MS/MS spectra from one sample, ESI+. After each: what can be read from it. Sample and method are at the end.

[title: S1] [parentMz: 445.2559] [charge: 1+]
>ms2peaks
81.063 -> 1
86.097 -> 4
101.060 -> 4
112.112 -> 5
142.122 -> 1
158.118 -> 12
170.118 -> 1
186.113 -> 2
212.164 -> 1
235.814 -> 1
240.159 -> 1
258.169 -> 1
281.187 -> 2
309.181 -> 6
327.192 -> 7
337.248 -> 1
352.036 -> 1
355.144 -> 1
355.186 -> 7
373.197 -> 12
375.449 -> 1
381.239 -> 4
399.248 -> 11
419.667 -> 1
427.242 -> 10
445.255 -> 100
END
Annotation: Losses from the precursor: CH2O2 + H2O to 381.239. Ranked ion formulas (unconfirmed): C21H37N2O8+ 0.74. The first would be C21H36N2O8 as [M+H]+. Assuming C21H37N2O8+: main product ions: 427.242 C21H35N2O7+, 399.248 C20H35N2O6+, 381.239 C20H33N2O5+, 373.197 C17H29N2O7+, 355.186 C17H27N2O6+, 337.248 C19H33N2O3+, 327.192 C16H27N2O5+, 309.181 C16H25N2O4+, 281.187 C15H25N2O3+, 258.169 C13H24NO4+, 240.159 C13H22NO3+, 212.164 C12H22NO2+, 186.113 C9H16NO3+, 170.118 C9H16NO2+, 158.118 C8H16NO2+, 142.122 C8H16NO+, 112.112 C7H14N+, 101.060 C5H9O2+, 86.097 C5H12N+. Elutes at 7.9 min.

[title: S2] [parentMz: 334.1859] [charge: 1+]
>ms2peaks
81.034 -> 30 <C5H5O+>
83.049 -> 9 <C5H7O+>
95.049 -> 58 <C6H7O+>
99.044 -> 22 <C5H7O2+>
101.060 -> 17 <C5H9O2+>
111.044 -> 64 <C6H7O2+>
113.059 -> 6 <C6H9O2+>
117.055 -> 48 <C5H9O3+>
125.060 -> 5 <C7H9O2+>
126.117 -> 4
129.055 -> 100 <C6H9O3+>
143.070 -> 32 <C7H11O3+>
144.081 -> 6
145.049 -> 25 <C6H9O4+>
158.090 -> 4
172.076 -> 8 <C11H10NO+>
183.102 -> 5 <C10H15O3+>
199.095 -> 4
201.112 -> 8 <C10H17O4+>
227.092 -> 18
245.103 -> 6
257.102 -> 25 <C12H17O6+>
271.117 -> 10 <C13H19O6+>
334.187 -> 9 <C15H28NO7+ (precursor)>
END
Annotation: C15H28NO7+; most likely C15H24O7 as [M+NH4]+. No structure assigned. Estimated probability 0.85. Elutes at 7.9 min.

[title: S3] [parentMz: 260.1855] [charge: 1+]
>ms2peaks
84.960 -> 3
95.049 -> 45 <C6H7O+>
97.065 -> 14 <C6H9O+>
125.060 -> 100 <C7H9O2+>
183.102 -> 4 <C10H15O3+>
250.039 -> 10
260.187 -> 10 <C13H26NO4+ (precursor)>
END
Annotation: C13H26NO4+; most likely C13H22O4 as [M+NH4]+. No structure assigned. Estimated probability 0.73. Elutes at 7.8 min.

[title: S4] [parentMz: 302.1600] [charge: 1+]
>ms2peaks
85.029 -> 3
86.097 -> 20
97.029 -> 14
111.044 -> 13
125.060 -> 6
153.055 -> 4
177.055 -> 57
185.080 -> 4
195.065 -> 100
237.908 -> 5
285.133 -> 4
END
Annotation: Best ion formula, uncertain: C14H24NO6+. Another ion of the same compound would help confirm this. Much of the strong signal is not assigned to this ion. Elutes at 7.9 min.

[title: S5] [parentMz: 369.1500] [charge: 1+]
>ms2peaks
106.848 -> 1
130.065 -> 15
151.036 -> 1 <C6H8NaO3+>
162.939 -> 1
169.047 -> 2 <C6H10NaO4+>
172.076 -> 12
190.086 -> 1
223.094 -> 1 <C10H16NaO4+>
241.105 -> 18 <C10H18NaO5+>
260.924 -> 1
279.083 -> 5 <C12H16NaO6+>
297.094 -> 7 <C12H18NaO7+>
324.217 -> 1
334.129 -> 2
369.152 -> 100 <C16H26NaO8+ (precursor)>
END
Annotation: Best ion formula, uncertain: C16H26NaO8+. Another ion of the same compound would help confirm this. Estimated probability 0.60. Elutes at 7.7 min.

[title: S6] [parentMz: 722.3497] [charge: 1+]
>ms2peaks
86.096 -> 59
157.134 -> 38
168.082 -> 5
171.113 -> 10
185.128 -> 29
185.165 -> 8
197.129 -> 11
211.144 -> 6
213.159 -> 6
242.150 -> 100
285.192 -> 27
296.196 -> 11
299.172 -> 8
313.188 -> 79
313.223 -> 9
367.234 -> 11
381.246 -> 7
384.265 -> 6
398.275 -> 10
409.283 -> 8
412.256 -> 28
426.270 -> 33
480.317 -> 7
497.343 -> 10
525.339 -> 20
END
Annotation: Low-mass fragments fit 171.113 C8H15N2O2+, 157.134 C8H17N2O+, 86.096 C5H12N+. Commonly read as 86.096 (leucine or isoleucine immonium), though other structures fit. Elutes at 7.8 min.

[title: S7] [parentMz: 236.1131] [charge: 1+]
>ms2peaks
105.070 -> 3
159.065 -> 100 <C7H11O4+>
176.071 -> 5
180.078 -> 16
218.118 -> 9
END
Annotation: Likely triacetin, CC(=O)OCC(COC(C)=O)OC(C)=O or a close isomer (C9H14O6, [M+NH4]+). Estimated probability 0.73. Elutes at 7.9 min.
Ranked candidates for C9H14O6 [M+NH4]+: triacetin, CC(=O)OCC(COC(C)=O)OC(C)=O 0.39; 1,1-diacetyloxypropan-2-yl acetate, CC(=O)OC(C)C(OC(C)=O)OC(C)=O 0.04; something else 0.57

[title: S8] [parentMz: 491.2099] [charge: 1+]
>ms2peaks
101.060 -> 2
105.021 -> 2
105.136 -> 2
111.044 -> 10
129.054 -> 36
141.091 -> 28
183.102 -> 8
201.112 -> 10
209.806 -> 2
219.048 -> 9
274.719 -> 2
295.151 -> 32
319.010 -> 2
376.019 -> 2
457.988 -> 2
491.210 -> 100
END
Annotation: Low-mass fragments fit 141.091 C8H13O2+, 101.060 C5H9O2+. Ranked ion formulas (unconfirmed): C20H36NaO12+ 0.44; C26H35O7S+ 0.17. Elutes at 7.7 min.

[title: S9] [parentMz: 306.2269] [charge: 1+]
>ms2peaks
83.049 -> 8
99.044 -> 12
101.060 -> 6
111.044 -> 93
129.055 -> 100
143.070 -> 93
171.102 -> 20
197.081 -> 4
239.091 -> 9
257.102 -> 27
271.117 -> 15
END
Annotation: Low-mass fragments fit 101.060 C5H9O2+, 99.044 C5H7O2+, 83.049 C5H7O+. Ranked ion formulas (unconfirmed): C15H32NO5+ 0.48. Elutes at 7.7 min.

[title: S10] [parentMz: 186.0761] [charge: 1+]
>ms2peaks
84.960 -> 10
98.060 -> 29 <C5H8NO+>
126.055 -> 100 <C6H8NO2+>
186.076 -> 22 <C8H12NO4+ (precursor)>
END
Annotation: C8H12NO4+; most likely C8H11NO4 as [M+H]+. No structure assigned. Estimated probability 0.86. Elutes at 7.9 min.
Ranked candidates for C8H11NO4 [M+H]+: methyl 2-(1-methyl-2-oxopyrrolidin-3-yl)-2-oxoacetate, COC(=O)C(=O)C1CCN(C)C1=O 0.07; (4-methoxy-1-methyl-5-oxo-2H-pyrrol-2-yl) acetate, COC1=CC(OC(C)=O)N(C)C1=O 0.03; something else 0.90

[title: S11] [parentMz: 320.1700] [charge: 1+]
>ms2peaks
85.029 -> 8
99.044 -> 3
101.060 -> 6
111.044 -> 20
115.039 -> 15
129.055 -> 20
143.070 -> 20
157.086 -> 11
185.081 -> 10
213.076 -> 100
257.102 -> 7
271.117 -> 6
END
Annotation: Composition C14H26NO7+; not identified further. A better scan would help confirm this. Much of the strong signal is not assigned to this ion. Elutes at 7.8 min.

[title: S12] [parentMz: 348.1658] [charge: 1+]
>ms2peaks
83.049 -> 6 <C5H7O+>
85.028 -> 3
95.049 -> 7 <C6H7O+>
101.060 -> 53 <C5H9O2+>
103.039 -> 4
111.044 -> 82 <C6H7O2+>
115.075 -> 7 <C6H11O2+>
125.060 -> 9 <C7H9O2+>
129.054 -> 14 <C6H9O3+>
143.070 -> 3
171.029 -> 4 <C7H7O5+>
171.065 -> 49 <C8H11O4+>
183.102 -> 4
185.081 -> 22 <C9H13O4+>
195.065 -> 4
199.060 -> 3
213.076 -> 29 <C10H13O5+>
241.070 -> 10
313.091 -> 3
313.128 -> 100 <C15H21O7+>
END
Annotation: C15H26NO8+; most likely C15H22O8 as [M+NH4]+. No structure assigned. Estimated probability 0.84. Elutes at 7.7 min.

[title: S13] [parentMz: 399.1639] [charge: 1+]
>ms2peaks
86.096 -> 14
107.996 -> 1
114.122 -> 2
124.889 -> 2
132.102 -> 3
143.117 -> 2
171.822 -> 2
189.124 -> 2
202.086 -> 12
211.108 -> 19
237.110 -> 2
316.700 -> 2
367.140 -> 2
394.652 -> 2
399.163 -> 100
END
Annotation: Losses from the precursor: C6H10O5 to 237.110. Low-mass fragments fit 132.102 C6H14NO2+, 86.096 C5H12N+. Commonly read as 86.096 (leucine or isoleucine immonium), though other structures fit. Elutes at 7.8 min.

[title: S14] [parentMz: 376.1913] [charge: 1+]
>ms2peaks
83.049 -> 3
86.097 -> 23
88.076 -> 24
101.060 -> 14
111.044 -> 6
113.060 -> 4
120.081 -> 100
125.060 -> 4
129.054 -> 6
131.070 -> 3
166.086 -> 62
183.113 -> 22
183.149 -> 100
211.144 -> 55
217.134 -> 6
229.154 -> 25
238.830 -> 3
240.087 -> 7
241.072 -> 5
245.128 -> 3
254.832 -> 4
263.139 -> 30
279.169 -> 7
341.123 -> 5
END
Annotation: Low-mass fragments fit 120.081 C8H10N+, 111.044 C6H7O2+, 101.060 C5H9O2+, 88.076 C4H10NO+, 86.097 C5H12N+. Commonly read as 120.081 (phenylalanine immonium), 86.097 (leucine or isoleucine immonium), though other structures fit. Elutes at 7.8 min.

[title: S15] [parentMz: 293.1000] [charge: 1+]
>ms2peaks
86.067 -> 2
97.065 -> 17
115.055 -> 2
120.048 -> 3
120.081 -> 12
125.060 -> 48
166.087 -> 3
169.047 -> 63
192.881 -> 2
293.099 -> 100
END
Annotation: Low-mass fragments fit 125.060 C7H9O2+, 120.081 C8H10N+, 97.065 C6H9O+. Commonly read as 120.081 (phenylalanine immonium), though other structures fit. Elutes at 7.8 min.

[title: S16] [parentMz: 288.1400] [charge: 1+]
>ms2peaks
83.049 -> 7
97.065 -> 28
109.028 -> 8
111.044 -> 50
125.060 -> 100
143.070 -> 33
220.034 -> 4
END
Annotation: Low-mass fragments fit 97.065 C6H9O+, 83.049 C5H7O+. Elutes at 7.8 min.

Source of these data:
Organism or sample type: Serratia plymuthica
Acquired on: Q-Exactive
Preparation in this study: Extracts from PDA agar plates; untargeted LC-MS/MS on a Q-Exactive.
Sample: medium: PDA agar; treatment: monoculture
Data set: Fusarium - Serratia Interaction
Keywords: Fusarium, Serratia, Microbial Interaction, Non-targted Metabolomics
